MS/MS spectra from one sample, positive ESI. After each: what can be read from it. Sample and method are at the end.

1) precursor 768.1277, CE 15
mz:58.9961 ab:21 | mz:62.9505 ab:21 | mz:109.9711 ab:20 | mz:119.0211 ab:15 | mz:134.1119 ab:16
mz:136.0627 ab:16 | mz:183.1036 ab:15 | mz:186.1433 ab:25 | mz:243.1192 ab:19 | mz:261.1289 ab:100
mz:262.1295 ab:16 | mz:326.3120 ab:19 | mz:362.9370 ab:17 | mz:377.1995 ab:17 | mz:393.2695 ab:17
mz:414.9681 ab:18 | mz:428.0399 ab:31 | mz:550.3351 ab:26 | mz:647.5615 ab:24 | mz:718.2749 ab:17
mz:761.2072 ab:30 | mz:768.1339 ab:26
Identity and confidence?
[M+H]+ of C21H36N7O16P3S; best candidate, uncertain: Coenzyme a, CC(C)(COP(=O)(O)OP(=O)(O)OCC1OC(n2cnc3c(N)ncnc32)C(O)C1OP(=O)(O)O)C(O)C(=O)NCCC(=O)NCCS. Elutes at 898 s.

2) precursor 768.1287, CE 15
mz:183.8217 ab:8 | mz:214.0918 ab:7 | mz:243.1175 ab:11 | mz:261.1297 ab:100 | mz:262.1290 ab:8
mz:262.1355 ab:21 | mz:271.2537 ab:7 | mz:334.9305 ab:12 | mz:380.6729 ab:6 | mz:428.0358 ab:8
mz:428.0454 ab:13 | mz:467.1951 ab:7 | mz:477.3900 ab:10 | mz:482.0108 ab:8 | mz:541.8773 ab:7 [C7H7N5O16P3S+]
mz:548.2474 ab:8 | mz:578.0082 ab:9 | mz:604.9403 ab:7 | mz:682.5662 ab:7 | mz:693.8283 ab:14
mz:731.0535 ab:9 | mz:768.1364 ab:33
Annotation?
[M+H]+ of C21H36N7O16P3S; best candidate, uncertain: Coenzyme a, CC(C)(COP(=O)(O)OP(=O)(O)OCC1OC(n2cnc3c(N)ncnc32)C(O)C1OP(=O)(O)O)C(O)C(=O)NCCC(=O)NCCS. This scan alone may not settle the call. The spectrum may be mixed. Elutes at 892 s.
Structure candidates for C21H36N7O16P3S [M+H]+, most likely first: Coenzyme a, CC(C)(COP(=O)(O)OP(=O)(O)OCC1OC(n2cnc3c(N)ncnc32)C(O)C1OP(=O)(O)O)C(O)C(=O)NCCC(=O)NCCS, p=0.51; CC(C)(COP(=O)(O)OP(=O)(O)OCC1OC(n2cnc3c(N)ncnc32)C(OP(=O)(O)O)C1O)C(O)C(=O)NCCC(=O)NCCS, p=0.22; CC(C)(CC(O)C(=O)NCCC(=O)NCCS)OP(=O)(O)OP(=O)(O)OCC1OC(n2cnc3c(N)ncnc32)C(O)C1OP(=O)(O)O, p=0.08; CC(C)(COP(=O)(OCC1OC(n2cnc3c(N)ncnc32)C(O)C1OP(=O)(O)O)OP(=O)(O)O)C(O)C(=O)NCCC(=O)NCCS, p=0.04; other, p=0.15

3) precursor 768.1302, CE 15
mz:112.0173 ab:16 | mz:120.9604 ab:10 | mz:126.8846 ab:10 | mz:130.1727 ab:10 | mz:136.0647 ab:12
mz:243.1210 ab:12 | mz:261.1304 ab:100 | mz:329.2258 ab:18 | mz:395.0114 ab:11 | mz:428.0407 ab:17
mz:428.1655 ab:17 | mz:522.5818 ab:10 | mz:528.2153 ab:15 [C17H35N7O10P+] | mz:542.7577 ab:10 | mz:544.5056 ab:10
mz:561.6057 ab:10 | mz:563.7153 ab:14 | mz:639.8846 ab:10 | mz:695.3847 ab:12 | mz:747.8676 ab:11
mz:760.6485 ab:14 | mz:768.1236 ab:18 [C21H37N7O16P3S+ precursor]
Identity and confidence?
[M+H]+ of C21H36N7O16P3S; probably Coenzyme a, CC(C)(COP(=O)(O)OP(=O)(O)OCC1OC(n2cnc3c(N)ncnc32)C(O)C1OP(=O)(O)O)C(O)C(=O)NCCC(=O)NCCS or a near isomer. This scan alone may not settle the call. The spectrum may be mixed. Elutes at 896 s.
Structure candidates for C21H36N7O16P3S [M+H]+, most likely first: Coenzyme a, CC(C)(COP(=O)(O)OP(=O)(O)OCC1OC(n2cnc3c(N)ncnc32)C(O)C1OP(=O)(O)O)C(O)C(=O)NCCC(=O)NCCS, p=0.45; CC(C)(COP(=O)(O)OP(=O)(O)OCC1OC(n2cnc3c(N)ncnc32)C(OP(=O)(O)O)C1O)C(O)C(=O)NCCC(=O)NCCS, p=0.19; CC(C)(CC(O)C(=O)NCCC(=O)NCCS)OP(=O)(O)OP(=O)(O)OCC1OC(n2cnc3c(N)ncnc32)C(O)C1OP(=O)(O)O, p=0.11; CC(C)(COP(=O)(OCC1OC(n2cnc3c(N)ncnc32)C(O)C1OP(=O)(O)O)OP(=O)(O)O)C(O)C(=O)NCCC(=O)NCCS, p=0.03; other, p=0.22

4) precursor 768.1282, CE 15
mz:102.9334 ab:21 | mz:136.0630 ab:32 | mz:148.0375 ab:22 | mz:158.8484 ab:24 | mz:158.9509 ab:15
mz:205.9867 ab:23 | mz:206.9036 ab:16 [C4HO4P2S+] | mz:260.2256 ab:26 | mz:261.1291 ab:100 | mz:262.1297 ab:30
mz:262.1353 ab:18 | mz:344.1737 ab:30 | mz:348.8760 ab:18 | mz:376.9230 ab:16 | mz:428.0395 ab:36
mz:445.7909 ab:15 | mz:454.7959 ab:32 | mz:481.3601 ab:16 | mz:509.0656 ab:16 | mz:660.5825 ab:17
mz:697.5273 ab:27 | mz:768.1260 ab:29 [C21H37N7O16P3S+ precursor]
Annotation?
[M+H]+ of C21H36N7O16P3S; best candidate, uncertain: Coenzyme a, CC(C)(COP(=O)(O)OP(=O)(O)OCC1OC(n2cnc3c(N)ncnc32)C(O)C1OP(=O)(O)O)C(O)C(=O)NCCC(=O)NCCS. The spectrum may be mixed. Elutes at 893 s.
Structure candidates for C21H36N7O16P3S [M+H]+, most likely first: Coenzyme a, CC(C)(COP(=O)(O)OP(=O)(O)OCC1OC(n2cnc3c(N)ncnc32)C(O)C1OP(=O)(O)O)C(O)C(=O)NCCC(=O)NCCS, p=0.58; CC(C)(CC(O)C(=O)NCCC(=O)NCCS)OP(=O)(O)OP(=O)(O)OCC1OC(n2cnc3c(N)ncnc32)C(O)C1OP(=O)(O)O, p=0.04; other, p=0.38

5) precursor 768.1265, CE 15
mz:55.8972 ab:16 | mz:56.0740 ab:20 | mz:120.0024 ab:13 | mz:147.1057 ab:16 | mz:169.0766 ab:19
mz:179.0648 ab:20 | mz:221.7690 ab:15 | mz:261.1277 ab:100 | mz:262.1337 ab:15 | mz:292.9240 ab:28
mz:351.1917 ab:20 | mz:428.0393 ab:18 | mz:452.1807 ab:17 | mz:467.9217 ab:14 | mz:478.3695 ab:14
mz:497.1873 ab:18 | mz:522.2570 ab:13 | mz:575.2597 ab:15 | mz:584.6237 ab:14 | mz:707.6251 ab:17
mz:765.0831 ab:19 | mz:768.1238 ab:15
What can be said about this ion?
[M+H]+ of C21H36N7O16P3S; best candidate, uncertain: Coenzyme a, CC(C)(COP(=O)(O)OP(=O)(O)OCC1OC(n2cnc3c(N)ncnc32)C(O)C1OP(=O)(O)O)C(O)C(=O)NCCC(=O)NCCS. The spectrum may be mixed. Elutes at 898 s.
Structure candidates for C21H36N7O16P3S [M+H]+, most likely first: Coenzyme a, CC(C)(COP(=O)(O)OP(=O)(O)OCC1OC(n2cnc3c(N)ncnc32)C(O)C1OP(=O)(O)O)C(O)C(=O)NCCC(=O)NCCS, p=0.58; CC(C)(COP(=O)(O)OP(=O)(O)OCC1OC(n2cnc3c(N)ncnc32)C(OP(=O)(O)O)C1O)C(O)C(=O)NCCC(=O)NCCS, p=0.06; other, p=0.36

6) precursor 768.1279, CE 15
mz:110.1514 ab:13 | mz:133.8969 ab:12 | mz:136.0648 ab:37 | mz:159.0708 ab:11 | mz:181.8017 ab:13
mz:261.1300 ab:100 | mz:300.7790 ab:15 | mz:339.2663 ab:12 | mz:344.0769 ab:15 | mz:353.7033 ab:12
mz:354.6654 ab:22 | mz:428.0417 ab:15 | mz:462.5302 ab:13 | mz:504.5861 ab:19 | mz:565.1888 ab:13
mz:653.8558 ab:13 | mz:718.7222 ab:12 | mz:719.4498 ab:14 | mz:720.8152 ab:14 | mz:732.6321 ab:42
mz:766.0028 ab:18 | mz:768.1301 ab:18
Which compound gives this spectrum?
[M+H]+ of C21H36N7O16P3S; best candidate, uncertain: Coenzyme a, CC(C)(COP(=O)(O)OP(=O)(O)OCC1OC(n2cnc3c(N)ncnc32)C(O)C1OP(=O)(O)O)C(O)C(=O)NCCC(=O)NCCS. The spectrum may be mixed. Elutes at 900 s.

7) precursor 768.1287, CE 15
mz:136.0641 ab:5 | mz:136.0935 ab:10 | mz:204.0826 ab:8 | mz:243.1176 ab:6 | mz:261.1290 ab:100
mz:262.1329 ab:12 | mz:278.1769 ab:5 | mz:322.1316 ab:8 | mz:421.7051 ab:9 | mz:428.0443 ab:16
mz:467.7089 ab:7 | mz:513.3349 ab:7 | mz:542.1298 ab:11 | mz:597.9147 ab:5 [C9H11N7O16P3S+] | mz:631.2173 ab:6
mz:670.3813 ab:5 | mz:677.4974 ab:9 | mz:721.8701 ab:7 | mz:725.3660 ab:8 | mz:748.5670 ab:6
mz:768.1191 ab:13 [C21H37N7O16P3S+ precursor] | mz:768.1311 ab:19
Which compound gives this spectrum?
[M+H]+ of C21H36N7O16P3S; probably Coenzyme a, CC(C)(COP(=O)(O)OP(=O)(O)OCC1OC(n2cnc3c(N)ncnc32)C(O)C1OP(=O)(O)O)C(O)C(=O)NCCC(=O)NCCS or a near isomer. This scan alone may not settle the call. The spectrum may be mixed. Elutes at 893 s.
Structure candidates for C21H36N7O16P3S [M+H]+, most likely first: Coenzyme a, CC(C)(COP(=O)(O)OP(=O)(O)OCC1OC(n2cnc3c(N)ncnc32)C(O)C1OP(=O)(O)O)C(O)C(=O)NCCC(=O)NCCS, p=0.45; CC(C)(COP(=O)(O)OP(=O)(O)OCC1OC(n2cnc3c(N)ncnc32)C(OP(=O)(O)O)C1O)C(O)C(=O)NCCC(=O)NCCS, p=0.20; CC(C)(CC(O)C(=O)NCCC(=O)NCCS)OP(=O)(O)OP(=O)(O)OCC1OC(n2cnc3c(N)ncnc32)C(O)C1OP(=O)(O)O, p=0.08; CC(C)(COP(=O)(OCC1OC(n2cnc3c(N)ncnc32)C(O)C1OP(=O)(O)O)OP(=O)(O)O)C(O)C(=O)NCCC(=O)NCCS, p=0.04; other, p=0.23

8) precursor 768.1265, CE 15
mz:137.0671 ab:7 | mz:151.0397 ab:11 | mz:184.1001 ab:16 | mz:224.1052 ab:11 | mz:230.0085 ab:13
mz:261.1289 ab:100 | mz:262.1317 ab:21 | mz:331.0645 ab:7 | mz:428.0387 ab:28 | mz:440.9056 ab:6
mz:499.9505 ab:13 | mz:505.4401 ab:9 | mz:513.4142 ab:8 | mz:516.5402 ab:10 | mz:650.6025 ab:13
mz:655.1979 ab:7 | mz:660.1491 ab:10 | mz:702.3832 ab:10 | mz:709.0831 ab:15 [C19H32N6O15P3S+ (loss of C2H5NO)] | mz:718.0762 ab:7
mz:730.0723 ab:8 | mz:768.1224 ab:10 [C21H37N7O16P3S+ precursor]
Which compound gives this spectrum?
Likely Coenzyme a, CC(C)(COP(=O)(O)OP(=O)(O)OCC1OC(n2cnc3c(N)ncnc32)C(O)C1OP(=O)(O)O)C(O)C(=O)NCCC(=O)NCCS (C21H36N7O16P3S, [M+H]+). Class: Purine nucleotides. The spectrum may be mixed. Elutes at 899 s.
Structure candidates for C21H36N7O16P3S [M+H]+, most likely first: Coenzyme a, CC(C)(COP(=O)(O)OP(=O)(O)OCC1OC(n2cnc3c(N)ncnc32)C(O)C1OP(=O)(O)O)C(O)C(=O)NCCC(=O)NCCS, p=0.77; CC(C)(COP(=O)(O)OP(=O)(O)OCC1OC(n2cnc3c(N)ncnc32)C(OP(=O)(O)O)C1O)C(O)C(=O)NCCC(=O)NCCS, p=0.11; CC(C)(CC(O)C(=O)NCCC(=O)NCCS)OP(=O)(O)OP(=O)(O)OCC1OC(n2cnc3c(N)ncnc32)C(O)C1OP(=O)(O)O, p=0.06; CC(C)(COP(=O)(OCC1OC(n2cnc3c(N)ncnc32)C(O)C1OP(=O)(O)O)OP(=O)(O)O)C(O)C(=O)NCCC(=O)NCCS, p=0.04; other, p=0.02

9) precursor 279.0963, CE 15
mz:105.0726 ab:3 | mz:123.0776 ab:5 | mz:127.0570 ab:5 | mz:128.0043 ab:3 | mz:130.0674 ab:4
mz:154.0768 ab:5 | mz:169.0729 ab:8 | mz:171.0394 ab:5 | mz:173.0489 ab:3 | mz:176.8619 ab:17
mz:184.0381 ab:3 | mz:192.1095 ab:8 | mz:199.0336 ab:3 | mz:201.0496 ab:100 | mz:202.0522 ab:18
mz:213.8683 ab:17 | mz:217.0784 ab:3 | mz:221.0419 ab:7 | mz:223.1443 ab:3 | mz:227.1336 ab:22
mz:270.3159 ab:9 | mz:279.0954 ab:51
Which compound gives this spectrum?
Ion formula C18H16OP+; adduct and structure open. This scan alone may not settle the call. Much of the strong signal is not assigned to this ion. Elutes at 900 s.

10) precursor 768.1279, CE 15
mz:132.0485 ab:7 [C5H10NOS+] | mz:136.0614 ab:21 | mz:160.0678 ab:5 | mz:184.0989 ab:6 | mz:243.1164 ab:6
mz:261.1299 ab:100 | mz:262.1361 ab:10 | mz:270.9358 ab:6 | mz:336.6835 ab:7 | mz:424.4760 ab:13
mz:428.0398 ab:13 | mz:463.2479 ab:6 | mz:483.4932 ab:6 | mz:529.3106 ab:5 | mz:548.5807 ab:8
mz:569.8650 ab:5 | mz:592.7715 ab:12 | mz:637.8271 ab:6 | mz:642.8760 ab:5 | mz:692.6586 ab:8
mz:762.8258 ab:8 | mz:768.1246 ab:17 [C21H37N7O16P3S+ precursor]
Annotation?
[M+H]+ of C21H36N7O16P3S; best candidate, uncertain: Coenzyme a, CC(C)(COP(=O)(O)OP(=O)(O)OCC1OC(n2cnc3c(N)ncnc32)C(O)C1OP(=O)(O)O)C(O)C(=O)NCCC(=O)NCCS. Class: Purine nucleotides. The spectrum may be mixed. Elutes at 900 s.
Structure candidates for C21H36N7O16P3S [M+H]+, most likely first: Coenzyme a, CC(C)(COP(=O)(O)OP(=O)(O)OCC1OC(n2cnc3c(N)ncnc32)C(O)C1OP(=O)(O)O)C(O)C(=O)NCCC(=O)NCCS, p=0.58; CC(C)(COP(=O)(O)OP(=O)(O)OCC1OC(n2cnc3c(N)ncnc32)C(OP(=O)(O)O)C1O)C(O)C(=O)NCCC(=O)NCCS, p=0.15; CC(C)(CC(O)C(=O)NCCC(=O)NCCS)OP(=O)(O)OP(=O)(O)OCC1OC(n2cnc3c(N)ncnc32)C(O)C1OP(=O)(O)O, p=0.07; CC(C)(COP(=O)(OCC1OC(n2cnc3c(N)ncnc32)C(O)C1OP(=O)(O)O)OP(=O)(O)O)C(O)C(=O)NCCC(=O)NCCS, p=0.03; other, p=0.17

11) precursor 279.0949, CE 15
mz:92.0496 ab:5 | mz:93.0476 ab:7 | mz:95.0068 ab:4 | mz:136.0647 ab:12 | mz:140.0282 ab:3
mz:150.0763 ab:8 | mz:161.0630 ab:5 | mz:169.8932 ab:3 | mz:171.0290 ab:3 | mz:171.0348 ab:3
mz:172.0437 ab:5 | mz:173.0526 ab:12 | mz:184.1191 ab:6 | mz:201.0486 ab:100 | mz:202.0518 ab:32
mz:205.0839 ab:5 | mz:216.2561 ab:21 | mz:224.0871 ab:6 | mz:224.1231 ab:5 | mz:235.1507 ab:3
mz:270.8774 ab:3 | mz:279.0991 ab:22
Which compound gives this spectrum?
Ion formula C18H16OP+; adduct and structure open. This scan alone may not settle the call. Much of the strong signal is not assigned to this ion. Elutes at 899 s.

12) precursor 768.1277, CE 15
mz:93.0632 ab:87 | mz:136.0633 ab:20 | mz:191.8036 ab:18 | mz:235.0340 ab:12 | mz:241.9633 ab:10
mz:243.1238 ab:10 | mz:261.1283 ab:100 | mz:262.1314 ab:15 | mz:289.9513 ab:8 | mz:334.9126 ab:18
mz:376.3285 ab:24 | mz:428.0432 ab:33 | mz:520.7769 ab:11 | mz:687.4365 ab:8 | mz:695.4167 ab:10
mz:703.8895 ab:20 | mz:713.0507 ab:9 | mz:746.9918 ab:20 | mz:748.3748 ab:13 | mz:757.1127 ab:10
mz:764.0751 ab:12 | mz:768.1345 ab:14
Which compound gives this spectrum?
Ion formula C21H37N7O16P3S+; adduct and structure open. This scan alone may not settle the call. Elutes at 898 s.

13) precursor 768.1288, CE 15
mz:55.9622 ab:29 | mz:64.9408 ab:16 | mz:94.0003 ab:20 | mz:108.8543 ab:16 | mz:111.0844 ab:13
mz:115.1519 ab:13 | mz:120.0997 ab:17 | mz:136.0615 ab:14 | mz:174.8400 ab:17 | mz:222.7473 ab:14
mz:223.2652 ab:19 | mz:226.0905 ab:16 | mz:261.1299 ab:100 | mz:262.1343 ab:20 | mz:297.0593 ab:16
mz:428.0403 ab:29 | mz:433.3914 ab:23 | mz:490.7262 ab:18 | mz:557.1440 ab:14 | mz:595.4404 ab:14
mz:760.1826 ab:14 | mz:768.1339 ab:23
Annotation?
Tentative composition C21H37N7O16P3S+. This scan alone may not settle the call. Much of the strong signal is not assigned to this ion. The spectrum may be mixed. Elutes at 892 s.

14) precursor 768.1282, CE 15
mz:122.0630 ab:15 [C4H12NOS+] | mz:136.0661 ab:41 | mz:184.0986 ab:13 | mz:217.2145 ab:13 | mz:261.1289 ab:100
mz:262.1317 ab:19 | mz:295.9532 ab:17 | mz:304.8332 ab:15 | mz:341.0984 ab:10 | mz:429.0435 ab:10
mz:445.2032 ab:10 | mz:447.8938 ab:16 | mz:466.3595 ab:10 | mz:508.0060 ab:15 | mz:611.5745 ab:10
mz:615.8250 ab:14 | mz:636.2886 ab:13 | mz:662.6259 ab:11 | mz:705.4028 ab:9 | mz:754.5227 ab:9
mz:764.8840 ab:16 | mz:768.1291 ab:45
What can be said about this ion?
[M+H]+ of C21H36N7O16P3S; best candidate, uncertain: Coenzyme a, CC(C)(COP(=O)(O)OP(=O)(O)OCC1OC(n2cnc3c(N)ncnc32)C(O)C1OP(=O)(O)O)C(O)C(=O)NCCC(=O)NCCS. The spectrum may be mixed. Elutes at 893 s.
Structure candidates for C21H36N7O16P3S [M+H]+, most likely first: Coenzyme a, CC(C)(COP(=O)(O)OP(=O)(O)OCC1OC(n2cnc3c(N)ncnc32)C(O)C1OP(=O)(O)O)C(O)C(=O)NCCC(=O)NCCS, p=0.58; CC(C)(COP(=O)(O)OP(=O)(O)OCC1OC(n2cnc3c(N)ncnc32)C(OP(=O)(O)O)C1O)C(O)C(=O)NCCC(=O)NCCS, p=0.07; CC(C)(CC(O)C(=O)NCCC(=O)NCCS)OP(=O)(O)OP(=O)(O)OCC1OC(n2cnc3c(N)ncnc32)C(O)C1OP(=O)(O)O, p=0.04; other, p=0.31

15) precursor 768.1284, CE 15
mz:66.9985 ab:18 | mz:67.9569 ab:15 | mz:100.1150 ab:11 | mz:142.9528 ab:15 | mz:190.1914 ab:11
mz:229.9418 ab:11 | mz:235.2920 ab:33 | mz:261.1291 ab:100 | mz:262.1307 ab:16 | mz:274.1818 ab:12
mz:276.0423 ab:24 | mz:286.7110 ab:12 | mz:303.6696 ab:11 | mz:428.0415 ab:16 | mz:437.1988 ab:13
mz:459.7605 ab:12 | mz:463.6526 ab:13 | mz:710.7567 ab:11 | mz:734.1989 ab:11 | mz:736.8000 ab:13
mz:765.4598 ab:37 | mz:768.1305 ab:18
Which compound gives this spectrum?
[M+H]+ of C21H36N7O16P3S; best candidate, uncertain: Coenzyme a, CC(C)(COP(=O)(O)OP(=O)(O)OCC1OC(n2cnc3c(N)ncnc32)C(O)C1OP(=O)(O)O)C(O)C(=O)NCCC(=O)NCCS. Elutes at 897 s.

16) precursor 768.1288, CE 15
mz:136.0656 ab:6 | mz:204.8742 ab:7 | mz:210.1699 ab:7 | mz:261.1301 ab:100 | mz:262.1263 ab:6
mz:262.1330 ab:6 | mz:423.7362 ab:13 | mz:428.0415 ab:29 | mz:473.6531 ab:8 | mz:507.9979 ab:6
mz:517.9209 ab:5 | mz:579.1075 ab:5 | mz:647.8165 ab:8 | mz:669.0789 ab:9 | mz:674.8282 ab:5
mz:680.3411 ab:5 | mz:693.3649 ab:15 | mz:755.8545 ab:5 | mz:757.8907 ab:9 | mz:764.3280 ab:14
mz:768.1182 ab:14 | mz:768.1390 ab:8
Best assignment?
Likely Coenzyme a, CC(C)(COP(=O)(O)OP(=O)(O)OCC1OC(n2cnc3c(N)ncnc32)C(O)C1OP(=O)(O)O)C(O)C(=O)NCCC(=O)NCCS (C21H36N7O16P3S, [M+H]+). This scan alone may not settle the call. The spectrum may be mixed. Elutes at 892 s.
Structure candidates for C21H36N7O16P3S [M+H]+, most likely first: Coenzyme a, CC(C)(COP(=O)(O)OP(=O)(O)OCC1OC(n2cnc3c(N)ncnc32)C(O)C1OP(=O)(O)O)C(O)C(=O)NCCC(=O)NCCS, p=0.84; other, p=0.16

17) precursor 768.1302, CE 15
mz:88.0233 ab:12 | mz:132.0483 ab:7 [C5H10NOS+] | mz:136.0649 ab:7 | mz:195.7649 ab:5 | mz:231.9982 ab:7
mz:261.1297 ab:100 | mz:262.1335 ab:17 | mz:316.1241 ab:6 | mz:385.8292 ab:7 | mz:417.1709 ab:6
mz:428.0405 ab:21 | mz:498.9980 ab:8 | mz:557.1497 ab:8 | mz:573.6082 ab:7 | mz:592.9590 ab:7
mz:625.0375 ab:7 | mz:727.6696 ab:9 | mz:738.5428 ab:5 | mz:741.2244 ab:10 | mz:746.7621 ab:14
mz:758.3666 ab:5 | mz:768.1213 ab:25 [C21H37N7O16P3S+ precursor]
Identity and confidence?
[M+H]+ of C21H36N7O16P3S; probably Coenzyme a, CC(C)(COP(=O)(O)OP(=O)(O)OCC1OC(n2cnc3c(N)ncnc32)C(O)C1OP(=O)(O)O)C(O)C(=O)NCCC(=O)NCCS or a near isomer. This scan alone may not settle the call. The spectrum may be mixed. Elutes at 896 s.
Structure candidates for C21H36N7O16P3S [M+H]+, most likely first: Coenzyme a, CC(C)(COP(=O)(O)OP(=O)(O)OCC1OC(n2cnc3c(N)ncnc32)C(O)C1OP(=O)(O)O)C(O)C(=O)NCCC(=O)NCCS, p=0.45; CC(C)(CC(O)C(=O)NCCC(=O)NCCS)OP(=O)(O)OP(=O)(O)OCC1OC(n2cnc3c(N)ncnc32)C(O)C1OP(=O)(O)O, p=0.12; CC(C)(COP(=O)(O)OP(=O)(O)OCC1OC(n2cnc3c(N)ncnc32)C(OP(=O)(O)O)C1O)C(O)C(=O)NCCC(=O)NCCS, p=0.07; CC(C)(COP(=O)(OCC1OC(n2cnc3c(N)ncnc32)C(O)C1OP(=O)(O)O)OP(=O)(O)O)C(O)C(=O)NCCC(=O)NCCS, p=0.05; other, p=0.31

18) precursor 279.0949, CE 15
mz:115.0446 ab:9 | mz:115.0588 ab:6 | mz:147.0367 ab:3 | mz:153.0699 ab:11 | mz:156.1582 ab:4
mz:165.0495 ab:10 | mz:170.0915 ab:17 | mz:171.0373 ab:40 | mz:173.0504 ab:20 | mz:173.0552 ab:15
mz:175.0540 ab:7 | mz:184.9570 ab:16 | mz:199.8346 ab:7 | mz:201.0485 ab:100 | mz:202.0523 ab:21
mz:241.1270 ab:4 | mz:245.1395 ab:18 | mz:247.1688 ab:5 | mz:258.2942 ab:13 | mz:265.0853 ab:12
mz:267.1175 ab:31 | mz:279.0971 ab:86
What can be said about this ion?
Mass differences fit C6H6 to 201.0485. Elutes at 898 s.

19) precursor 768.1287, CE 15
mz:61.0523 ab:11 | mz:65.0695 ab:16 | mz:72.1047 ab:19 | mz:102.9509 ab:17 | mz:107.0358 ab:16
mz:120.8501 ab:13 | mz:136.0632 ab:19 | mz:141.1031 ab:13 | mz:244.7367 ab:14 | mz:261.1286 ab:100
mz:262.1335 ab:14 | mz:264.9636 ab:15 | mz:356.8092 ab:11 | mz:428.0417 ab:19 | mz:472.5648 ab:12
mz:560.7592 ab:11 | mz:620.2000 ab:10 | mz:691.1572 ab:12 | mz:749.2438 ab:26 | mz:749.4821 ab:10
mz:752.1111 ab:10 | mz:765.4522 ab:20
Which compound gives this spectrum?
Tentative composition C21H37N7O16P3S+. This scan alone may not settle the call. The spectrum may be mixed. Elutes at 893 s.

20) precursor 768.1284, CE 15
mz:85.0081 ab:20 | mz:93.1257 ab:8 | mz:99.0591 ab:8 | mz:136.0605 ab:10 | mz:136.0653 ab:9
mz:182.0245 ab:12 | mz:261.1291 ab:100 | mz:262.1325 ab:29 | mz:283.0023 ab:15 | mz:338.0650 ab:9
mz:369.9332 ab:9 | mz:410.0276 ab:8 | mz:428.0420 ab:27 | mz:456.0335 ab:7 | mz:477.7253 ab:7
mz:522.8716 ab:9 [C8H6N4O15P3S+] | mz:541.9282 ab:12 | mz:595.8287 ab:8 | mz:714.3745 ab:10 | mz:761.2793 ab:10
mz:762.1949 ab:8 | mz:768.1273 ab:26 [C21H37N7O16P3S+ precursor]
What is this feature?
[M+H]+ of C21H36N7O16P3S; best candidate, uncertain: Coenzyme a, CC(C)(COP(=O)(O)OP(=O)(O)OCC1OC(n2cnc3c(N)ncnc32)C(O)C1OP(=O)(O)O)C(O)C(=O)NCCC(=O)NCCS. Class: Purine nucleotides. Elutes at 897 s.
Structure candidates for C21H36N7O16P3S [M+H]+, most likely first: Coenzyme a, CC(C)(COP(=O)(O)OP(=O)(O)OCC1OC(n2cnc3c(N)ncnc32)C(O)C1OP(=O)(O)O)C(O)C(=O)NCCC(=O)NCCS, p=0.58; CC(C)(COP(=O)(O)OP(=O)(O)OCC1OC(n2cnc3c(N)ncnc32)C(OP(=O)(O)O)C1O)C(O)C(=O)NCCC(=O)NCCS, p=0.07; other, p=0.35

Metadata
Instrument: Waters SYNAPT G2-S
